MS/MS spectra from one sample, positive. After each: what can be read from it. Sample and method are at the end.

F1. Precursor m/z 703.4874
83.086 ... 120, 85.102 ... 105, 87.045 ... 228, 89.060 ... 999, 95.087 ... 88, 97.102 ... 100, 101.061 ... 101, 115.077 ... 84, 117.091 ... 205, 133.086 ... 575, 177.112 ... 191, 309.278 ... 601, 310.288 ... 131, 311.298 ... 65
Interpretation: Fragments with one fitting formula: 117.091 C6H13O2+, 97.102 C7H13+, 89.060 C4H9O2+, 87.045 C4H7O2+, 85.102 C6H13+, 83.086 C6H11+. Commonly read as 89.060 (polyethylene glycol unit), though other structures fit. Retention time: 349 s.

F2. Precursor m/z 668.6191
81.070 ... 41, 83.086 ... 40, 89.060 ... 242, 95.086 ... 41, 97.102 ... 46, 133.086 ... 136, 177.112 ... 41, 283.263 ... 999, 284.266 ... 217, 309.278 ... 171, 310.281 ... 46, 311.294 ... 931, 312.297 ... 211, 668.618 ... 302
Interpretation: Composition C41H82NO5+; not identified further. Retention time: 351 s.

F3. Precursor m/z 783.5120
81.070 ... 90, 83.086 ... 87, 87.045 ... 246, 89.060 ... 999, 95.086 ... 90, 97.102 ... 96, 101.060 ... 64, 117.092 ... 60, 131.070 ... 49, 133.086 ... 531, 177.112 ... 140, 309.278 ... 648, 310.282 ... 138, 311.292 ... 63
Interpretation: Fragments with one fitting formula: 101.060 C5H9O2+, 97.102 C7H13+, 95.086 C7H11+, 89.060 C4H9O2+, 87.045 C4H7O2+, 83.086 C6H11+, 81.070 C6H9+. Commonly read as 89.060 (polyethylene glycol unit), though other structures fit. Retention time: 330 s.

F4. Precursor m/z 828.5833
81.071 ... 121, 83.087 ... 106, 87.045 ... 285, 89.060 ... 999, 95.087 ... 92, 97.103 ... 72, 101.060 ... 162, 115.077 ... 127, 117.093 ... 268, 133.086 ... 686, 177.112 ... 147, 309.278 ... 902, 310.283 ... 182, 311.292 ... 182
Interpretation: Fragments with one fitting formula: 101.060 C5H9O2+, 89.060 C4H9O2+, 87.045 C4H7O2+. Commonly read as 89.060 (polyethylene glycol unit), though other structures fit. Retention time: 363 s.

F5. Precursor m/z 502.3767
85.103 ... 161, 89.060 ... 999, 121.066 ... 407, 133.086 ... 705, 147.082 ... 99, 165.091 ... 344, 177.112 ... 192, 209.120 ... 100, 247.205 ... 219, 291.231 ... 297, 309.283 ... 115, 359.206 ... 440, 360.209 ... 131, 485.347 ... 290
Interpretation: Tentatively CCCCCCCCCc1ccc(OCCOCCOCCOCCOCCOCCO)cc1 or a related isomer (C27H48O7, [M+NH4]+). Class: Benzene and substituted derivatives. Estimated probability 0.51. Retention time: 328 s.
Annotated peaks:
- 359.206 C18H31O7+
- 247.205 C17H27O+
- 209.120 C15H15N+•
- 165.091 C10H13O2+
Candidates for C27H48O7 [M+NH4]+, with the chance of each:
- CCCCCCC(C)(C)c1ccc(OCCOCCOCCOCCOCCOCCO)cc1, p=0.21
- CCCCCCCCCc1ccc(OCCOCCOCCOCCOCCOCCO)cc1, p=0.14
- none of these, p=0.65

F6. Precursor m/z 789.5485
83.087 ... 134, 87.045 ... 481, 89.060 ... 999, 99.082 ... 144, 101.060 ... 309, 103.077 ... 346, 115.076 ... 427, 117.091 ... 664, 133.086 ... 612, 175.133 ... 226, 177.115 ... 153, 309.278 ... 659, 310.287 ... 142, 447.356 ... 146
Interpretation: Fragments with one fitting formula: 101.060 C5H9O2+, 89.060 C4H9O2+, 87.045 C4H7O2+. Commonly read as 89.060 (polyethylene glycol unit), though other structures fit. Retention time: 378 s.

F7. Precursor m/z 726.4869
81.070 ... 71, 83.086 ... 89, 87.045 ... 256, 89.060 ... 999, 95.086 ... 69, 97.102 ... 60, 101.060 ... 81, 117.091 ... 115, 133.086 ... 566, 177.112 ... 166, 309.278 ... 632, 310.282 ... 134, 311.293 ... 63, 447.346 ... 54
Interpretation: Fragments with one fitting formula: 101.060 C5H9O2+, 97.102 C7H13+, 95.086 C7H11+, 89.060 C4H9O2+, 87.045 C4H7O2+, 83.086 C6H11+, 81.070 C6H9+. Commonly read as 89.060 (polyethylene glycol unit), though other structures fit. Retention time: 341 s.

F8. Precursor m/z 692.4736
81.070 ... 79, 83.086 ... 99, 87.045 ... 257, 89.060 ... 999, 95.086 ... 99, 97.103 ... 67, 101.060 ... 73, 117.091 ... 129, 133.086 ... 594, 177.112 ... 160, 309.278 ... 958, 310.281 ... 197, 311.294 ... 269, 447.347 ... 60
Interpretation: Fragments with one fitting formula: 101.060 C5H9O2+, 95.086 C7H11+, 89.060 C4H9O2+, 87.045 C4H7O2+, 83.086 C6H11+, 81.070 C6H9+. Commonly read as 89.060 (polyethylene glycol unit), though other structures fit. Retention time: 340 s.

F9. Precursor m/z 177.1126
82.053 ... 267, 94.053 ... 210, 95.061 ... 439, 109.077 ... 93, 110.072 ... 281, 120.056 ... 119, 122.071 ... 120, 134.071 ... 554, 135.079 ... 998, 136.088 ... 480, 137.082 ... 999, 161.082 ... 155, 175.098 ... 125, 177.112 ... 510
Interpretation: Formula candidates: C9H13N4+ 0.88. Assuming C9H13N4+: fragments: 161.082 C8H9N4+, 137.082 C6H9N4+, 136.088 C7H10N3+, 134.071 C7H8N3+, 122.071 C6H8N3+, 120.056 C6H6N3+, 110.072 C5H8N3+, 109.077 C6H9N2+, 95.061 C5H7N2+. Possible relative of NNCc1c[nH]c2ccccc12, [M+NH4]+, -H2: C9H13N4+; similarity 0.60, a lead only. Retention time: 425 s.

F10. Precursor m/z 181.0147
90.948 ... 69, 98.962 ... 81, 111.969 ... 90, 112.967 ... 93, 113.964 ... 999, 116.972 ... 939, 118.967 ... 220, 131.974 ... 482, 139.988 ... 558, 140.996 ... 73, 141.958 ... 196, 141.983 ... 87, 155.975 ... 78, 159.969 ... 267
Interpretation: Reads as inorganic or metal-containing ion. Estimated probability 0.80. Retention time: 468 s.

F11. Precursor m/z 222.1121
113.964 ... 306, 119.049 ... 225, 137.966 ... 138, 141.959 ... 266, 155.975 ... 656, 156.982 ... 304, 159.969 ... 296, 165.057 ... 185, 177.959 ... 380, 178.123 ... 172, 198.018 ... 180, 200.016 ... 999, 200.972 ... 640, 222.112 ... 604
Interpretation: Tentative composition C12H16NO3+. This spectrum alone may not be enough to confirm it. Some main peaks are unassigned, so the spectrum may be mixed. Retention time: 540 s.

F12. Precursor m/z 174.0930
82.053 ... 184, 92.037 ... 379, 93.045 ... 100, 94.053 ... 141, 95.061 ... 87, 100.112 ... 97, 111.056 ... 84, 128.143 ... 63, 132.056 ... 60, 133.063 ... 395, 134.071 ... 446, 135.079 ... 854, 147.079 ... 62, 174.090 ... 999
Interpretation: Fragments with one fitting formula: 100.112 C6H14N+. Retention time: 363 s.

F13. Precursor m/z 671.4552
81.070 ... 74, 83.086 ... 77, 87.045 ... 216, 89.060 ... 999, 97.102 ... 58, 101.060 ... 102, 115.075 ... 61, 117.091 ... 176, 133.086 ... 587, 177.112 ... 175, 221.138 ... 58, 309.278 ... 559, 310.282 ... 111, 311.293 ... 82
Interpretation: Fragments with one fitting formula: 101.060 C5H9O2+, 97.102 C7H13+, 89.060 C4H9O2+, 87.045 C4H7O2+, 83.086 C6H11+, 81.070 C6H9+. Commonly read as 89.060 (polyethylene glycol unit), though other structures fit. Retention time: 343 s.

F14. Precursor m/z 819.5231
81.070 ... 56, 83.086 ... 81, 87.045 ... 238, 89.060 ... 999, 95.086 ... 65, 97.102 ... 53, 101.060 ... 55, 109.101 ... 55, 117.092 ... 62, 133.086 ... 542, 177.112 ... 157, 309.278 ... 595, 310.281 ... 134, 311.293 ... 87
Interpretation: Fragments with one fitting formula: 109.101 C8H13+, 101.060 C5H9O2+, 97.102 C7H13+, 95.086 C7H11+, 89.060 C4H9O2+, 87.045 C4H7O2+, 83.086 C6H11+, 81.070 C6H9+. Commonly read as 89.060 (polyethylene glycol unit), though other structures fit. Retention time: 325 s.

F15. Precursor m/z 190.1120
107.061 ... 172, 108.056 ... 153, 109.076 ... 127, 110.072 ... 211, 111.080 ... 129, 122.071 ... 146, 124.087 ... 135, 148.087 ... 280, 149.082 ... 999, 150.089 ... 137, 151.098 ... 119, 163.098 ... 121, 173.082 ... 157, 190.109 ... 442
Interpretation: Not annotated. Retention time: 363 s.

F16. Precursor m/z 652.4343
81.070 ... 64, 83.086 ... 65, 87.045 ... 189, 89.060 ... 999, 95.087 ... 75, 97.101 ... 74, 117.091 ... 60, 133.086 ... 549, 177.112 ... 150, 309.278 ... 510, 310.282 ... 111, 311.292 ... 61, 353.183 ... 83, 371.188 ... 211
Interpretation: Fragments with one fitting formula: 117.091 C6H13O2+, 97.101 C7H13+, 89.060 C4H9O2+, 87.045 C4H7O2+, 83.086 C6H11+, 81.070 C6H9+. Commonly read as 89.060 (polyethylene glycol unit), though other structures fit. Retention time: 331 s.

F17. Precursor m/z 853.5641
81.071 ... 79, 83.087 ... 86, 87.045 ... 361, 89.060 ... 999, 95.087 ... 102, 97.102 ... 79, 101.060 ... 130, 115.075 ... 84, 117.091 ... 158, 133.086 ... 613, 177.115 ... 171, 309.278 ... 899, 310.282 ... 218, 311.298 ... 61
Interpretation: Tentative composition C42H86KO14+. Another ion of the same compound would help confirm this. Estimated probability 0.70. Retention time: 342 s.
Annotated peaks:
- 133.086 C6H13O3+
- 117.091 C6H13O2+
- 115.075 C6H11O2+
- 101.060 C5H9O2+
- 97.102 C7H13+
- 89.060 C4H9O2+
- 87.045 C4H7O2+

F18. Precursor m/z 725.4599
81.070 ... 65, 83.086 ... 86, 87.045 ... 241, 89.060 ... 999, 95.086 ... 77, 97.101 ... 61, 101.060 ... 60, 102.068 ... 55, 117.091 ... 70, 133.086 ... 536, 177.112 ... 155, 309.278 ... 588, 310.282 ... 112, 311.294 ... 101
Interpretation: Fragments with one fitting formula: 117.091 C6H13O2+, 101.060 C5H9O2+, 97.101 C7H13+, 95.086 C7H11+, 89.060 C4H9O2+, 87.045 C4H7O2+, 83.086 C6H11+, 81.070 C6H9+. Commonly read as 89.060 (polyethylene glycol unit), though other structures fit. Retention time: 326 s.

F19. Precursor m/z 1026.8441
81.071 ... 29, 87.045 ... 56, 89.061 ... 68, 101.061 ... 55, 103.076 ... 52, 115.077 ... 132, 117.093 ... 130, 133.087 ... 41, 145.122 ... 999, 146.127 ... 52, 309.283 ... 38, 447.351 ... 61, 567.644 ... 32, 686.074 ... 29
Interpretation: Fragments with one fitting formula: 103.076 C5H11O2+, 87.045 C4H7O2+. Retention time: 420 s.

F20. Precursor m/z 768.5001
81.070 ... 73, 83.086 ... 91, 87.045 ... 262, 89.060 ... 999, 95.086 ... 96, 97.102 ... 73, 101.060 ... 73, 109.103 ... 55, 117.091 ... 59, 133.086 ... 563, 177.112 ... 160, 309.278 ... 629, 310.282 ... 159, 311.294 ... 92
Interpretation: Fragments with one fitting formula: 101.060 C5H9O2+, 97.102 C7H13+, 95.086 C7H11+, 89.060 C4H9O2+, 87.045 C4H7O2+, 83.086 C6H11+, 81.070 C6H9+. Commonly read as 89.060 (polyethylene glycol unit), though other structures fit. Retention time: 327 s.

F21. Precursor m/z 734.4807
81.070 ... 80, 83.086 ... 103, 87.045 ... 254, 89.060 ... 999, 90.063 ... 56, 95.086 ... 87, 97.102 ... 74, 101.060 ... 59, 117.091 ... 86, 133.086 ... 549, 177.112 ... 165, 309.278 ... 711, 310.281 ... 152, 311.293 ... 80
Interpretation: Fragments with one fitting formula: 101.060 C5H9O2+, 97.102 C7H13+, 95.086 C7H11+, 89.060 C4H9O2+, 87.045 C4H7O2+, 83.086 C6H11+, 81.070 C6H9+. Commonly read as 89.060 (polyethylene glycol unit), though other structures fit. Retention time: 327 s.

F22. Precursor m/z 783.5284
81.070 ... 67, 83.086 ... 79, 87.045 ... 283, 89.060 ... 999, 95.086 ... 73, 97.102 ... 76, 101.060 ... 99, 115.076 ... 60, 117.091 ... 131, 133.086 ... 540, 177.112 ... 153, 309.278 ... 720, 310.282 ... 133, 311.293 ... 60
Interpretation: Fragments with one fitting formula: 115.076 C6H11O2+, 101.060 C5H9O2+, 97.102 C7H13+, 95.086 C7H11+, 89.060 C4H9O2+, 87.045 C4H7O2+, 83.086 C6H11+, 81.070 C6H9+. Commonly read as 89.060 (polyethylene glycol unit), though other structures fit. Retention time: 343 s.

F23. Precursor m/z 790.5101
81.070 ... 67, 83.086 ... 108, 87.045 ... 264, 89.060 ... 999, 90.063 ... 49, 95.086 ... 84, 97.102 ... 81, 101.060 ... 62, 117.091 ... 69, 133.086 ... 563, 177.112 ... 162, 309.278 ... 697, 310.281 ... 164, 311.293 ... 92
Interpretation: Fragments with one fitting formula: 117.091 C6H13O2+, 101.060 C5H9O2+, 97.102 C7H13+, 95.086 C7H11+, 89.060 C4H9O2+, 87.045 C4H7O2+, 83.086 C6H11+, 81.070 C6H9+. Commonly read as 89.060 (polyethylene glycol unit), though other structures fit. Retention time: 327 s.

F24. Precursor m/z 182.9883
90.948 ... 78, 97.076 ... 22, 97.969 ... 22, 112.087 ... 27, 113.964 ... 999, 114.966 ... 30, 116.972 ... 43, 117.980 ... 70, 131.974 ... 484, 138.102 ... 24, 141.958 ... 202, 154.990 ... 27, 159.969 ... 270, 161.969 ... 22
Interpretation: Reads as inorganic or metal-containing ion. Estimated probability 0.80. Retention time: 363 s.

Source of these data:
Source given for the study: environmental samples
Acquired on: Q Exactive
Run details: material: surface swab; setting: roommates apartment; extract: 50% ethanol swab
Data set: MS Human Habitat Group 4
Tags: Room, floor, furniture, environment
